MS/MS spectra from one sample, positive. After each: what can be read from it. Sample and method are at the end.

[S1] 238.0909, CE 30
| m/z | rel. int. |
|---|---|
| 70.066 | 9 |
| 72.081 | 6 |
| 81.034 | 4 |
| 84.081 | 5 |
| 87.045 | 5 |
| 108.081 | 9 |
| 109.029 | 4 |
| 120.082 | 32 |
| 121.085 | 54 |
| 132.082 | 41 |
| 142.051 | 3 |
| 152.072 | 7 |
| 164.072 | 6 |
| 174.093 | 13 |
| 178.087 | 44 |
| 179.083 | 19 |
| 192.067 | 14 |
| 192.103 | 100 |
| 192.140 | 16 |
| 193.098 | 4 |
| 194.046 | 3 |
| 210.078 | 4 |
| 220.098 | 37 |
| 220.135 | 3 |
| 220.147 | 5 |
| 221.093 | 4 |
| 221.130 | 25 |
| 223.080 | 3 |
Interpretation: Ion formula probably C11H13N2O4+. The selected precursor is its M+1 isotope peak.

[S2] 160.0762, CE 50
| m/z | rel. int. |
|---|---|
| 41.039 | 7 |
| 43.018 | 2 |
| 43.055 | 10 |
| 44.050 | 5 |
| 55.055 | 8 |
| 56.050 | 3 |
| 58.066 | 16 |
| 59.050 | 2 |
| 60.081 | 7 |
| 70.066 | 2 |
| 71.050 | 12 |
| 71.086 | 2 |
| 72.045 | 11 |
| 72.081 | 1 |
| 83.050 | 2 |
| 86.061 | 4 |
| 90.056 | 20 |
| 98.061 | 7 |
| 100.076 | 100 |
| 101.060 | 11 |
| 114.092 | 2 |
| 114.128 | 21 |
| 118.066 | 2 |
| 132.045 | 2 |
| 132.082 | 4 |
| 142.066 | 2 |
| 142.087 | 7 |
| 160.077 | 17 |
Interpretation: Ion formula C10H10NO+; adduct and structure open.

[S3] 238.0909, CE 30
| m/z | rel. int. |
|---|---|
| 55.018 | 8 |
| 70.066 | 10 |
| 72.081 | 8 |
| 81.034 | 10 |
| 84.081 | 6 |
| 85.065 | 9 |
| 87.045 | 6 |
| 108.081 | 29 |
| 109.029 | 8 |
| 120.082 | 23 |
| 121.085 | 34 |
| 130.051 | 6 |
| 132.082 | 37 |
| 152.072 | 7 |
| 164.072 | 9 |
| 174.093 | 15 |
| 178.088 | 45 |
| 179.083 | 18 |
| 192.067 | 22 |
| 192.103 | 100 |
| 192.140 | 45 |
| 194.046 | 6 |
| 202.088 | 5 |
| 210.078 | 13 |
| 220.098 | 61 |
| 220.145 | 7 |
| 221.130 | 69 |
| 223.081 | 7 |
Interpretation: Ion formula probably C11H13N2O4+. The selected precursor is its M+1 isotope peak.

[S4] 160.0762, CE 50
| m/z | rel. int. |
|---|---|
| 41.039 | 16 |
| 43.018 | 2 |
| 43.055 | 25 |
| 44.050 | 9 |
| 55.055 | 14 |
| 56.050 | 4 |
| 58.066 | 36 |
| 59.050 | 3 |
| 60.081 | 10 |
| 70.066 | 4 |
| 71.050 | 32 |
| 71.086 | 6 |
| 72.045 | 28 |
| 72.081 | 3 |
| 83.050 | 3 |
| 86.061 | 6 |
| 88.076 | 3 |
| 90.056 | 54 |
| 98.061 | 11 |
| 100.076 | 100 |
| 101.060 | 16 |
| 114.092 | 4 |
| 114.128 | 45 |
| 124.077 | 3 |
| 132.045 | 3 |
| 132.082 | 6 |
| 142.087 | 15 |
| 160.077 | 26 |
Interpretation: Ion formula C10H10NO+; adduct and structure open. This scan alone may not settle the call.

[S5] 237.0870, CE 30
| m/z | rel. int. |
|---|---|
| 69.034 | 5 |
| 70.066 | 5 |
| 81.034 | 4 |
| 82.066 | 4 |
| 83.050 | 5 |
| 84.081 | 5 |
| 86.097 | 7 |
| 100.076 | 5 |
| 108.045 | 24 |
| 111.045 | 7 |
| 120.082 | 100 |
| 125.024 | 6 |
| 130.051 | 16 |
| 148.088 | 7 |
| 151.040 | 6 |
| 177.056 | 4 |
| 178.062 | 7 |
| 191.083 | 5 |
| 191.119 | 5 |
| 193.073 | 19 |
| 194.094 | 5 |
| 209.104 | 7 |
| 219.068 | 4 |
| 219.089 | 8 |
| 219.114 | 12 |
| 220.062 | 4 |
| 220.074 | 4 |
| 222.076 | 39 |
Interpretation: Ion C11H13N2O4+, likely [M+H]+ of C11H12N2O4; structure open. This scan alone may not settle the call. Estimated probability 0.81.
Peak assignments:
m/z 220.062 C11H10NO4+ (loss of NH3)
m/z 191.083 C10H11N2O2+ (loss of CH2O2)
m/z 177.056 C10H9O3+ (loss of CH4N2O)
m/z 151.040 C8H7O3+ (loss of C3H6N2O)
m/z 130.051 C5H8NO3+ (loss of C6H5NO)
m/z 125.024 C6H5O3+ (loss of C5H8N2O)
m/z 120.082 C8H10N+ (loss of C3H3NO4)
m/z 111.045 C6H7O2+ (loss of C5H6N2O2)
m/z 108.045 C6H6NO+ (loss of C5H7NO3)
m/z 100.076 C5H10NO+ (loss of C6H3NO3)
m/z 84.081 C5H10N+ (loss of C6H3NO4)
m/z 83.050 C5H7O+ (loss of C6H6N2O3)
m/z 82.066 C5H8N+ (loss of C6H5NO4)
m/z 81.034 C5H5O+ (loss of C6H8N2O3)
m/z 70.066 C4H8N+ (loss of C7H5NO4)
m/z 69.034 C4H5O+ (loss of C7H8N2O3)

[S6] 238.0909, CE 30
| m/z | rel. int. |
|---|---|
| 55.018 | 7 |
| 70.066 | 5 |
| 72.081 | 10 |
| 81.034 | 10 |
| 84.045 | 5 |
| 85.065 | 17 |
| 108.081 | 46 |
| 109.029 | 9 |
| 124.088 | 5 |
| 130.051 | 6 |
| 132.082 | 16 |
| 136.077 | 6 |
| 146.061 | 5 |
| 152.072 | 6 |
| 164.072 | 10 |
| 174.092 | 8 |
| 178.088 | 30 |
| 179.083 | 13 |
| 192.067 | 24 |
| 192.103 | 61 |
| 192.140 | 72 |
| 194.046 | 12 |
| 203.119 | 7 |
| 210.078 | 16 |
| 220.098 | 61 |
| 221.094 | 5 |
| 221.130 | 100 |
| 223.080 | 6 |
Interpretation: Ion formula probably C11H13N2O4+. The selected precursor is its M+1 isotope peak.

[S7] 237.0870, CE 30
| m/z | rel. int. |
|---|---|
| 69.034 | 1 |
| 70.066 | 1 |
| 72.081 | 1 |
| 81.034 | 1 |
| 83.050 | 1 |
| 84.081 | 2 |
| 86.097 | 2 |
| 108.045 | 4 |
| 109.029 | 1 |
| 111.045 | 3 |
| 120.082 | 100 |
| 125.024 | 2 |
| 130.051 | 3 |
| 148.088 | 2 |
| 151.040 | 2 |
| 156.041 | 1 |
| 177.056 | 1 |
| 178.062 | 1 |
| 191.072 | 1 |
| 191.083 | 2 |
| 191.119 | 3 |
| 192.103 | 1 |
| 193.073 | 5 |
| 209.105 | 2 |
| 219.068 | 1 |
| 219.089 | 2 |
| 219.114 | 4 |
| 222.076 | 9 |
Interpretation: Ion C11H13N2O4+, likely [M+H]+ of C11H12N2O4; structure open. Estimated probability 0.84.
Peak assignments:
m/z 120.082 C8H10N+ (loss of C3H3NO4)
m/z 108.045 C6H6NO+ (loss of C5H7NO3)

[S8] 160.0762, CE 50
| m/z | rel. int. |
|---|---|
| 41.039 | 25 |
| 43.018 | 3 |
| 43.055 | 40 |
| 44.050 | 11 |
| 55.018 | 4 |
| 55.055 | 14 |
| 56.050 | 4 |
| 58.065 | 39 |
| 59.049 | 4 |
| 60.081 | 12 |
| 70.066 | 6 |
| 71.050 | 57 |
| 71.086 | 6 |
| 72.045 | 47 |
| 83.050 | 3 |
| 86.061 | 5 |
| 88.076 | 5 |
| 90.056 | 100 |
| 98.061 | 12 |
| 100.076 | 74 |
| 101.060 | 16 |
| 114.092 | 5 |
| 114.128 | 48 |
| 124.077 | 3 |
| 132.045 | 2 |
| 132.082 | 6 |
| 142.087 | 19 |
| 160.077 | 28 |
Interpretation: Ion formula C10H10NO+; adduct and structure open. This scan alone may not settle the call.

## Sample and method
Instrument: Thermo Orbitrap Exploris 480
Material: feces
Clinical group: ME/CFS patient
Extract: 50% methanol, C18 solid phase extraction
Sample metadata: condition: MECFS; chromatography: Reversed phase; CORTECS UPLC T3 (50 x 2.1mm, 1.6um)
Study: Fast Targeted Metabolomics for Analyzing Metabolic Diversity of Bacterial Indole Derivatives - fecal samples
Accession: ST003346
